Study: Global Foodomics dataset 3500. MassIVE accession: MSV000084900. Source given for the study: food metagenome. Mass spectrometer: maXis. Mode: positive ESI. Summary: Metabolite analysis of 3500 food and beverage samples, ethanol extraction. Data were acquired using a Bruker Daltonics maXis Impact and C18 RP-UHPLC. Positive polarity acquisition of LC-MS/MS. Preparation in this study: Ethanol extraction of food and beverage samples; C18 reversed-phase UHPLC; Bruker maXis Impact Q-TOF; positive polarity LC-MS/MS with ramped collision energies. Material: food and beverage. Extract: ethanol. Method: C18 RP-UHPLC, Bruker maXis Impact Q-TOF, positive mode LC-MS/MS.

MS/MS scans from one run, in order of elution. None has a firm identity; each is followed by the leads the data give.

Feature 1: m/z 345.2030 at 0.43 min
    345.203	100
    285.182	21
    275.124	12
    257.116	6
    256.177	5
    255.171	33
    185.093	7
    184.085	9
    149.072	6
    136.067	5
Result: Precursor loses C2H4O2 to 285.182. Ranked ion formulas (unconfirmed): C16H29N2O6+ (score 0.37, explains 68%). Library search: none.

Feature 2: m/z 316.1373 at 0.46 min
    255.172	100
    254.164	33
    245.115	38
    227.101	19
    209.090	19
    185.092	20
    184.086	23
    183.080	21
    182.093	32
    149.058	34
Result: Ion formula C12H23NNaO7+; adduct and structure open. A better scan would help confirm this.

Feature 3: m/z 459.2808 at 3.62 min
    177.113	27 (C8H17O4+)
    134.090	10
    133.086	100 (C6H13O3+)
    131.070	6 (C6H11O3+)
    129.102	5
    115.042	4
    107.071	5 (C4H11O3+)
    89.061	71 (C4H9O2+)
    87.045	5 (C4H7O2+)
Result: Likely decaethylene glycol, OCCOCCOCCOCCOCCOCCOCCOCCOCCOCCO (C20H42O11, [M+H]+). Estimated probability 0.90.
Structure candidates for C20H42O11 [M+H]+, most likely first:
- decaethylene glycol, OCCOCCOCCOCCOCCOCCOCCOCCOCCOCCO (90%)
- other (10%)

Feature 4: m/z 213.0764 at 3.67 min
    149.060	5 (C9H9O2+ loss of CH2O2 + H2O)
    122.068	6
    121.065	100 (C8H9O+ loss of C2H4O4)
    107.049	7 (C7H7O+)
    105.045	14
    95.051	14
    93.070	16 (C7H9+)
    91.057	5
Result: Ion C10H13O5+, likely [M+H]+ of C10H12O5; structure open. Estimated probability 0.78.

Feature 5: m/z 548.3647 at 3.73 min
    548.366	61 (C24H54NO12+ (precursor))
    504.312	8
    503.307	37 (C22H47O12+ loss of C2H7N)
    221.138	10
    178.118	4
    177.113	34 (C8H17O4+)
    134.093	6
    133.087	100 (C6H13O3+)
    89.060	30 (C4H9O2+)
Result: Ion C24H54NO12+, likely [M+NH4]+ of C24H50O12; structure open. Estimated probability 0.79.
Structure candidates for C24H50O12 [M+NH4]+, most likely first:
- CCOCCOCCOCCOCCOCCOCCOCCOCCOCCOCCOCCO (in silico) (17%)
- other (83%)

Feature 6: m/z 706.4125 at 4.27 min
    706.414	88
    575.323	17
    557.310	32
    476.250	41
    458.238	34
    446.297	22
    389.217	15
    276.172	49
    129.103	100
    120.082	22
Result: Small ions: 120.082 C8H10N+. Formula: undetermined. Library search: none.

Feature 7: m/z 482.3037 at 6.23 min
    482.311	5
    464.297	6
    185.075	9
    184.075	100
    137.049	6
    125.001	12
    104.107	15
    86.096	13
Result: Small ions: 104.107 C5H14NO+, 86.096 C5H12N+. Formula: undetermined. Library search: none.

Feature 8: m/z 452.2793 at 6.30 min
    281.269	16
    280.265	100 (C18H34NO+)
    184.073	14 (C9H12O4+•)
    125.001	7 (C2H6O4P+)
    104.108	11 (C5H14NO+)
    86.097	4 (C5H12N+)
Result: Likely the lipid LPE 16:1 (C21H42NO7P, [M+H]+). A better scan would help confirm this. Estimated probability 0.79.

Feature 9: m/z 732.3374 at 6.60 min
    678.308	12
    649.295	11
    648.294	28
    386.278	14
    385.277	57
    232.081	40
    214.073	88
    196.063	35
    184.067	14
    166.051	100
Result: Precursor loses 3 H2O to 678.308. Formula: undetermined. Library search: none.

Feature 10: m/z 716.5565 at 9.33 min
    577.519	4 (C37H69O4+)
    576.511	9
    575.505	21 (C37H67O4+)
    304.265	13 (C20H34NO+)
    185.078	5
    184.075	100 (C5H15NO4P+)
Result: Ion C40H79NO7P+, likely [M+H]+ of C40H78NO7P; structure open. Likely class: Glycerophospholipids. Estimated probability 0.81.

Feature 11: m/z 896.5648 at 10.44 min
    894.604	12
    842.531	7
    625.511	12
    624.509	50 (C33H70NO9+)
    623.506	100
    220.039	7 (C7H11NO5P+)
    185.078	5
    184.075	96 (C5H15NO4P+)
    176.093	8 (C7H14NO4+)
    158.083	5 (C7H12NO3+)
Result: Best ion formula, uncertain: C48H83NO12P+. Estimated probability 0.68.

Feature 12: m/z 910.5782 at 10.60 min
    910.584	12 (C49H85NO12P+ (precursor))
    609.519	12
    608.513	45
    607.511	100
    586.293	19 (C29H47O10P+•)
    385.275	24
    280.276	12
    279.271	60 (C19H35O+)
    220.039	12
    188.093	29 (C8H14NO4+)
Result: Tentatively CCC=CCC=CCC=CCC=CCC=CCC=CCCC(=O)OC(COC=CCCCCCCCCCCCCCC)COP(=O)(O)OCCNCC1(O)OCC(O)C(O)C1O or a related isomer (C49H84NO12P, [M+H]+). Estimated probability 0.59.
Structure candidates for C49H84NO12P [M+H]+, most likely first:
- CCC=CCC=CCC=CCC=CCC=CCC=CCCC(=O)OC(COC=CCCCCCCCCCCCCCC)COP(=O)(O)OCCNCC1(O)OCC(O)C(O)C1O (59%)
- other (41%)

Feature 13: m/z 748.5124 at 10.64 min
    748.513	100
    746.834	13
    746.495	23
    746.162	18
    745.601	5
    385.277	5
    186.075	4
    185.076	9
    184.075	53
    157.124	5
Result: Small ions: 157.124 C9H17O2+. Formula: undetermined. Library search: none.

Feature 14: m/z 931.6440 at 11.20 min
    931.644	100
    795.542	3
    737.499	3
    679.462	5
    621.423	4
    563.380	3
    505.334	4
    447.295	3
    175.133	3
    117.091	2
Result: Formula: undetermined. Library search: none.

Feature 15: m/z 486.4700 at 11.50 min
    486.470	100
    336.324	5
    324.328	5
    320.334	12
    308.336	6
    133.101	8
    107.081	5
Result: Best ion formula, uncertain: C33H60NO+. A better scan would help confirm this.

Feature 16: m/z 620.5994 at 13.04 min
    603.595	5
    602.587	8 (C40H76NO2+ loss of H2O)
    540.008	14
    477.984	4
    255.254	5
    254.248	16 (C16H32NO+)
    237.243	18
    236.239	100 (C16H30N+)
    224.238	12 (C15H30N+)
Result: Tentatively the lipid Cer 40:2;O2 (C40H77NO3, [M+H]+). Estimated probability 0.54.

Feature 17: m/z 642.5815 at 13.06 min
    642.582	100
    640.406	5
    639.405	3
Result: Ion formula C40H77NNaO3+; adduct and structure open. This ion alone may not settle the call.

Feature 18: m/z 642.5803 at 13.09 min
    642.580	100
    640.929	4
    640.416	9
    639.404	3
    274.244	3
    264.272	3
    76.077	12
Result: Ion formula C40H77NNaO3+; adduct and structure open. This ion alone may not settle the call.
